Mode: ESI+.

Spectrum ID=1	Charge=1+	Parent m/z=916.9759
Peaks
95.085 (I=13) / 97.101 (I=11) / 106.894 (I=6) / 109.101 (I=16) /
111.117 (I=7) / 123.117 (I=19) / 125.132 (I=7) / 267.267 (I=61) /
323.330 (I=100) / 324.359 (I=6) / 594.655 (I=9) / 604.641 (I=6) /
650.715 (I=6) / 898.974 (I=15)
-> Fragments with one fitting formula: 125.132 C9H17+, 123.117 C9H15+, 111.117 C8H15+, 109.101 C8H13+, 97.101 C7H13+, 95.085 C7H11+. No formula scored well. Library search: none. Elutes at 73.6 min.

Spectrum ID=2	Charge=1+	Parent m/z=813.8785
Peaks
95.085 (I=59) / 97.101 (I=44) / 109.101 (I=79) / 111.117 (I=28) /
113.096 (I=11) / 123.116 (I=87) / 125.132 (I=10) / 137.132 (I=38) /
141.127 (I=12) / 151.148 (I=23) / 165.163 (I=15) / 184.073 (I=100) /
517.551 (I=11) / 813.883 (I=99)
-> Fragments with one fitting formula: 165.163 C12H21+, 151.148 C11H19+, 137.132 C10H17+, 125.132 C9H17+, 123.116 C9H15+, 111.117 C8H15+, 109.101 C8H13+, 97.101 C7H13+, 95.085 C7H11+. No formula scored well. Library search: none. Elutes at 73.7 min.

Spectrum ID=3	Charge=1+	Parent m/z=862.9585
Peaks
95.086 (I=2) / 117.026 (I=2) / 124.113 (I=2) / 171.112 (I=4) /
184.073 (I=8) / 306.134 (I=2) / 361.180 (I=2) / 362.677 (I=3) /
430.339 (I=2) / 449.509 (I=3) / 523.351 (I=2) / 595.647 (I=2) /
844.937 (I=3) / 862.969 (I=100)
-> Fragments with one fitting formula: 124.113 C8H14N+, 95.086 C7H11+. No formula scored well. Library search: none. Elutes at 73.8 min.

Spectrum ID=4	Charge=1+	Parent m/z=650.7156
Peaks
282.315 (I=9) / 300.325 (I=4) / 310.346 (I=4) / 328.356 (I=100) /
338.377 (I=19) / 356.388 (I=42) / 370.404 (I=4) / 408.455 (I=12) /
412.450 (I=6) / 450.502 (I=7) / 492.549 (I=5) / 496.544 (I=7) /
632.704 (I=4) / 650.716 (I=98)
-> Tentative composition C44H92NO+. Confidence 0.68. Elutes at 74.1 min.
Peak assignments: 650.716: C44H92NO+ (precursor); 496.544: C33H70NO+ (loss of C11H22); 492.549: C34H70N+ (loss of C10H22O); 450.502: C31H64N+; 412.450: C27H58NO+; 408.455: C28H58N+; 356.388: C23H50NO+; 338.377: C23H48N+; 328.356: C21H46NO+; 282.315: C19H40N+

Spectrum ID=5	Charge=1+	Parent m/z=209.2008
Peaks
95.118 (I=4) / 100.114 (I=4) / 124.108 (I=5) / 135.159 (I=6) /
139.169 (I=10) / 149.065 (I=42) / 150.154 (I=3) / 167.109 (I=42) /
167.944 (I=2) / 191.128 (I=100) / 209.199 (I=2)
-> Ion formula C13H25N2+; adduct and structure open. This scan alone may not settle the call. Much of the strong signal is not assigned to this ion. Elutes at 74.2 min.

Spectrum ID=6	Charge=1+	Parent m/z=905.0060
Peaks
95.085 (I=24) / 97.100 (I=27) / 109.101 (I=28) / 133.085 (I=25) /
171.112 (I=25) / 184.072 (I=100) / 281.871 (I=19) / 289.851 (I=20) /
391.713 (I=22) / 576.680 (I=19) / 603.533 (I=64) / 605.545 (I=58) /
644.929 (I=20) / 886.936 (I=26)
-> Fragments with one fitting formula: 109.101 C8H13+, 97.100 C7H13+, 95.085 C7H11+. No formula scored well. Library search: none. Elutes at 74.2 min.

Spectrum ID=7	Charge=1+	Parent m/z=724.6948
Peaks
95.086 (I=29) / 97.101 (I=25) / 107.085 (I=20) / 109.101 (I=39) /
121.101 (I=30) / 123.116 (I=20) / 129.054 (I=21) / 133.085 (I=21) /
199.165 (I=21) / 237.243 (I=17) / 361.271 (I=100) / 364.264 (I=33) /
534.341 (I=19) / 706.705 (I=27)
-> Tentative composition C49H90NO2+. Elutes at 74.3 min.

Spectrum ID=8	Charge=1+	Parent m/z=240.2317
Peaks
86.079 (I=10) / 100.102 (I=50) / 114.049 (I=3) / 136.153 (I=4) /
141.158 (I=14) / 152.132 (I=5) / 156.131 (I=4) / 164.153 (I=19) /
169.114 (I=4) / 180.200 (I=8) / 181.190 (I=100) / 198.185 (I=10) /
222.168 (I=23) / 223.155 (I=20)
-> Tentative composition C15H30NO+. Much of the strong signal is not assigned to this ion. Elutes at 74.6 min.

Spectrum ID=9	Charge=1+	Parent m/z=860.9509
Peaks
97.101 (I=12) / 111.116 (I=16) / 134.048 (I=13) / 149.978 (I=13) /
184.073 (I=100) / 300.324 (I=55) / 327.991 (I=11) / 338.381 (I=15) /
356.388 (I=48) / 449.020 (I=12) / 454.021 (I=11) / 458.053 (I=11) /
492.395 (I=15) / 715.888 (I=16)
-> Fragments with one fitting formula: 111.116 C8H15+, 97.101 C7H13+. No formula scored well. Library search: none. Elutes at 74.6 min.

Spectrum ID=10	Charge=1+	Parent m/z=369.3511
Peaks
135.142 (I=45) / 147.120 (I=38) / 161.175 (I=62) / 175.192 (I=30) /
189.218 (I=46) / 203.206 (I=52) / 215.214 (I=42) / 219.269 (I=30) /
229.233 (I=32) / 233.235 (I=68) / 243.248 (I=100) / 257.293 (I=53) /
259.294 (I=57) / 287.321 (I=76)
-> Ion formula C27H45+; adduct and structure open. This scan alone may not settle the call. Much of the strong signal is not assigned to this ion. Elutes at 74.9 min.

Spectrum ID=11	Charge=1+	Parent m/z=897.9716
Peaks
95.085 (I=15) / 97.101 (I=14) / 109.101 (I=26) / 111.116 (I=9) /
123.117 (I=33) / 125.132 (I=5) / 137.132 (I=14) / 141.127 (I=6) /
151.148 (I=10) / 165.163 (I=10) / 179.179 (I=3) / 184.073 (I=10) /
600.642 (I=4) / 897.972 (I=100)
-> Fragments with one fitting formula: 151.148 C11H19+, 137.132 C10H17+, 125.132 C9H17+, 123.117 C9H15+, 111.116 C8H15+, 109.101 C8H13+, 97.101 C7H13+, 95.085 C7H11+. No formula scored well. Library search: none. Elutes at 74.9 min.

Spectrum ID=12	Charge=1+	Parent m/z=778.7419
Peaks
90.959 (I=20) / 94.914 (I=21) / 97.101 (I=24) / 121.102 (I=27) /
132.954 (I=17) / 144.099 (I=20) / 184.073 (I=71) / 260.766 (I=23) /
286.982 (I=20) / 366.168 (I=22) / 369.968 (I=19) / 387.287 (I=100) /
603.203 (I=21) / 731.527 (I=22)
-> Fragments with one fitting formula: 121.102 C9H13+, 97.101 C7H13+. No formula scored well. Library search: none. Elutes at 75.0 min.

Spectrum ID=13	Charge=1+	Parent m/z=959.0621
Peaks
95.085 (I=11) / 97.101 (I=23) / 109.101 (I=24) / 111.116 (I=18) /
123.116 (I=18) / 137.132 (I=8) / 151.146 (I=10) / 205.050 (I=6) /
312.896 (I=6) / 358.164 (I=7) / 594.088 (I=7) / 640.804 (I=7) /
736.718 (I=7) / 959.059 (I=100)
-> Fragments with one fitting formula: 137.132 C10H17+, 111.116 C8H15+, 109.101 C8H13+, 97.101 C7H13+, 95.085 C7H11+. No formula scored well. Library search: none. Elutes at 75.1 min.

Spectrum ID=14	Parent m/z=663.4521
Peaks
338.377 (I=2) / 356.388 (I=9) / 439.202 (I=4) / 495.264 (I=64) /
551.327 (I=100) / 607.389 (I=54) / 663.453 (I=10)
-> Likely Tris(2,4-di-tert-butylphenyl)phosphate, CC(C)(C)c1ccc(OP(=O)(Oc2ccc(C(C)(C)C)cc2C(C)(C)C)Oc2ccc(C(C)(C)C)cc2C(C)(C)C)c(C(C)(C)C)c1 or a close isomer (C42H63O4P, [M+H]+). Likely class: Organic phosphoric acids and derivatives. Confidence 0.75. Elutes at 75.1 min.
Structure candidates for C42H63O4P [M+H]+, most likely first: Tris(2,4-di-tert-butylphenyl)phosphate, CC(C)(C)c1ccc(OP(=O)(Oc2ccc(C(C)(C)C)cc2C(C)(C)C)Oc2ccc(C(C)(C)C)cc2C(C)(C)C)c(C(C)(C)C)c1, p=0.49; tris(3,5-ditert-butylphenyl) phosphate, CC(C)(C)c1cc(OP(=O)(Oc2cc(C(C)(C)C)cc(C(C)(C)C)c2)Oc2cc(C(C)(C)C)cc(C(C)(C)C)c2)cc(C(C)(C)C)c1, p=0.04; something else, p=0.47
Peak assignments: 663.453: C42H64O4P+ (precursor); 607.389: C38H56O4P+ (loss of C4H8); 551.327: C34H48O4P+ (loss of C8H16); 495.264: C30H40O4P+ (loss of C12H24)

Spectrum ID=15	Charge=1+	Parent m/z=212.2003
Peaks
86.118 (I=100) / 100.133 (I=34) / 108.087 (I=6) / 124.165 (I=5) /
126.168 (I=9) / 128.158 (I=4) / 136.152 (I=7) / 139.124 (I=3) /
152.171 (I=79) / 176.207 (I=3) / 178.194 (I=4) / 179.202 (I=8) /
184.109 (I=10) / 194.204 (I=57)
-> Tentative composition C13H26NO+. This scan alone may not settle the call. Much of the strong signal is not assigned to this ion. Elutes at 75.2 min.

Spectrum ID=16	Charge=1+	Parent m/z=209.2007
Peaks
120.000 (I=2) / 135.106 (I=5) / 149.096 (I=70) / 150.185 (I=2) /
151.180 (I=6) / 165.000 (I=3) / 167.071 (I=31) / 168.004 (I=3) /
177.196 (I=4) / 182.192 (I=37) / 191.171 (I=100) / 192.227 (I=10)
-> Ion formula C13H25N2+; adduct and structure open. This scan alone may not settle the call. Much of the strong signal is not assigned to this ion. Elutes at 75.2 min.

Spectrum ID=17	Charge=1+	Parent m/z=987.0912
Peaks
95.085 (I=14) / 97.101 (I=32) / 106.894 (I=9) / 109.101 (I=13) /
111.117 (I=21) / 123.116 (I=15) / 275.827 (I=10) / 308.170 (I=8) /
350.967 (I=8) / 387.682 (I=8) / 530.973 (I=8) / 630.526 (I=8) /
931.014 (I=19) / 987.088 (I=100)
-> Fragments with one fitting formula: 123.116 C9H15+, 111.117 C8H15+, 109.101 C8H13+, 97.101 C7H13+, 95.085 C7H11+. No formula scored well. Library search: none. Elutes at 75.3 min.

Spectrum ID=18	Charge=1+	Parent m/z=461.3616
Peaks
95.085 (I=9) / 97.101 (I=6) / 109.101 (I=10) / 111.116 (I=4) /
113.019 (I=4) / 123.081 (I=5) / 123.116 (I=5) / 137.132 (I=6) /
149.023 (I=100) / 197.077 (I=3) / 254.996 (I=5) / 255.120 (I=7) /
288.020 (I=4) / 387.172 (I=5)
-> Ion C29H49O4+, likely [M+H]+ of C29H48O4; structure open. Likely class: Benzene and substituted derivatives. Confidence 0.88. Elutes at 75.5 min.
Structure candidates for C29H48O4 [M+H]+, most likely first: 1-O-decyl 2-O-undecyl benzene-1,2-dicarboxylate, CCCCCCCCCCCOC(=O)c1ccccc1C(=O)OCCCCCCCCCC, p=0.19; 2-henicosoxycarbonylbenzoic acid, CCCCCCCCCCCCCCCCCCCCCOC(=O)c1ccccc1C(=O)O, p=0.07; 1-O-decyl 2-O-(9-methyldecyl) benzene-1,2-dicarboxylate, CCCCCCCCCCOC(=O)c1ccccc1C(=O)OCCCCCCCCC(C)C, p=0.03; something else, p=0.71
Peak assignments: 149.023: C8H5O3+; 137.132: C10H17+; 123.116: C9H15+; 123.081: C8H11O+; 111.116: C8H15+; 109.101: C8H13+; 97.101: C7H13+; 95.085: C7H11+

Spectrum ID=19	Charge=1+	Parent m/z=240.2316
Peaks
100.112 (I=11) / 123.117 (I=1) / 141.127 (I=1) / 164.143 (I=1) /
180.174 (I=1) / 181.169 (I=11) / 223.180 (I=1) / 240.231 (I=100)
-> Tentative composition C15H30NO+. Elutes at 75.5 min.

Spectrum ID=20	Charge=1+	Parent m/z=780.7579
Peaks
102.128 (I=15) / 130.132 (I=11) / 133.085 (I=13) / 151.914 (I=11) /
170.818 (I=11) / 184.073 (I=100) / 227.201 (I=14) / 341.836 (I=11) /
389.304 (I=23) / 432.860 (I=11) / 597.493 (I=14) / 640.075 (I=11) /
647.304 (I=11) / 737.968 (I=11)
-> Fragments with one fitting formula: 130.132 C6H16N3+, 102.128 C6H16N+. No formula scored well. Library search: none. Elutes at 75.8 min.

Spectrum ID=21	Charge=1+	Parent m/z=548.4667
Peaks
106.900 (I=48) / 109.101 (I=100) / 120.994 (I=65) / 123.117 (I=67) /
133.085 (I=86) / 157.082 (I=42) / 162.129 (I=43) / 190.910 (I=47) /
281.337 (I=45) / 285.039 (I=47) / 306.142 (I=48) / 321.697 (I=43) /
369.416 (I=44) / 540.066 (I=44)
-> Tentative composition C34H62NO4+. This scan alone may not settle the call. Elutes at 75.9 min.

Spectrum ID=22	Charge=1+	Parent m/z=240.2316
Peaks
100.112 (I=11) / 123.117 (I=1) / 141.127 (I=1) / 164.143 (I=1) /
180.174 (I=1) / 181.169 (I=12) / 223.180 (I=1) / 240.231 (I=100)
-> Tentative composition C15H30NO+. Elutes at 76.6 min.

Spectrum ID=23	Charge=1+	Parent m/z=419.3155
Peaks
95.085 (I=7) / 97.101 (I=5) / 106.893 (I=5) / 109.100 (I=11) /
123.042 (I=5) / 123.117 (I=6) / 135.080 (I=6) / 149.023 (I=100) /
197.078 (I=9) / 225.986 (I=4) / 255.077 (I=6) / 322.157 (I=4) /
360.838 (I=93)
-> Ion C26H43O4+, likely [M+H]+ of C26H42O4; structure open. Confidence 0.85. Elutes at 76.8 min.
Structure candidates for C26H42O4 [M+H]+, most likely first: Diisononyl phthalate, CC(C)CCCCCCOC(=O)c1ccccc1C(=O)OCCCCCCC(C)C, p=0.30; Octyl decyl phthalate, CCCCCCCCCCOC(=O)c1ccccc1C(=O)OCCCCCCCC, p=0.04; something else, p=0.66
Peak assignments: 149.023: C8H5O3+; 135.080: C9H11O+; 123.117: C9H15+; 109.100: C8H13+; 97.101: C7H13+; 95.085: C7H11+

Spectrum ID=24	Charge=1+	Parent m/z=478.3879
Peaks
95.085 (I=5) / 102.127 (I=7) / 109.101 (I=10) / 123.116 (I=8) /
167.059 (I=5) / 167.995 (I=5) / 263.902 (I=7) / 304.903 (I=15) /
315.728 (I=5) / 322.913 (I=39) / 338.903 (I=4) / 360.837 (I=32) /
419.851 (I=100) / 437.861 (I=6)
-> Tentative composition C29H52NO4+. This scan alone may not settle the call. Much of the strong signal is not assigned to this ion. Elutes at 77.1 min.

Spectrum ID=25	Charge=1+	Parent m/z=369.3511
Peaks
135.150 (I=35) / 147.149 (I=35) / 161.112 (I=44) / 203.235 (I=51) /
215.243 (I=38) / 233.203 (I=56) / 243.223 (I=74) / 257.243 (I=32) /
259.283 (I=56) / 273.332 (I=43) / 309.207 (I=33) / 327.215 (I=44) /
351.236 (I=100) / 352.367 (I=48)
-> Ion formula C27H45+; adduct and structure open. This scan alone may not settle the call. Much of the strong signal is not assigned to this ion. Elutes at 77.2 min.

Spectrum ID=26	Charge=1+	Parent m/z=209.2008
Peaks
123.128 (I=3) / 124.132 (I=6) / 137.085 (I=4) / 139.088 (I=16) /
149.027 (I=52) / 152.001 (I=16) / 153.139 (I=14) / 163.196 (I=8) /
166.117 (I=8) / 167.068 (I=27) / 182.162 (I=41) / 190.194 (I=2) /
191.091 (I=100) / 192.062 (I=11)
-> Ion formula C13H25N2+; adduct and structure open. This scan alone may not settle the call. Much of the strong signal is not assigned to this ion. Elutes at 77.3 min.

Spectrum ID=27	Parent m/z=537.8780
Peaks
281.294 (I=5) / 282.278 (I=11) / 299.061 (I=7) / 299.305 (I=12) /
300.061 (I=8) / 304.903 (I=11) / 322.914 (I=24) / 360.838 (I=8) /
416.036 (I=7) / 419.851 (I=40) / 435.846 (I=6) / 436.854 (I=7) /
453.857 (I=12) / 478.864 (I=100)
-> Reads as inorganic or metal-containing ion. Confidence 0.80. Elutes at 77.5 min.

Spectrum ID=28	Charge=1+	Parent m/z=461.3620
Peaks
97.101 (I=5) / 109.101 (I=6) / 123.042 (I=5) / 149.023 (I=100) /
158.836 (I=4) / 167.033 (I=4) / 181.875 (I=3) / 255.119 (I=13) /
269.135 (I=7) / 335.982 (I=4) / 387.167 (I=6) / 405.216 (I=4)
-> Tentative composition C29H49O4+. This scan alone may not settle the call. Confidence 0.79. Elutes at 77.5 min.
Structure candidates for C29H48O4 [M+H]+, most likely first: 1-O-decyl 2-O-undecyl benzene-1,2-dicarboxylate, CCCCCCCCCCCOC(=O)c1ccccc1C(=O)OCCCCCCCCCC, p=0.14; 2-henicosoxycarbonylbenzoic acid, CCCCCCCCCCCCCCCCCCCCCOC(=O)c1ccccc1C(=O)O, p=0.05; something else, p=0.81
Peak assignments: 149.023: C8H5O3+; 109.101: C8H13+; 97.101: C7H13+

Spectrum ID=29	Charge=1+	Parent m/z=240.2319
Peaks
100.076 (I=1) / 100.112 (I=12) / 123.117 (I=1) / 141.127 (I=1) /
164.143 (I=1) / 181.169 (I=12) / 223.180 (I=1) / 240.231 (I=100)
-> Tentative composition C15H30NO+. Confidence 0.64. Elutes at 77.7 min.
Peak assignments: 240.231: C15H30NO+ (precursor); 141.127: C9H17O+ (loss of C6H13N); 123.117: C9H15+ (loss of C6H15NO); 100.112: C6H14N+ (loss of C9H16O); 100.076: C5H10NO+ (loss of C10H20)

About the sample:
Species: Homo sapiens
MS platform: LTQ Orbitrap Velos
Treatment: icMERS-CoV infection
Time: 48 h
Method: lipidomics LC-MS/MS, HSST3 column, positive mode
Material: primary lung fibroblasts
Study: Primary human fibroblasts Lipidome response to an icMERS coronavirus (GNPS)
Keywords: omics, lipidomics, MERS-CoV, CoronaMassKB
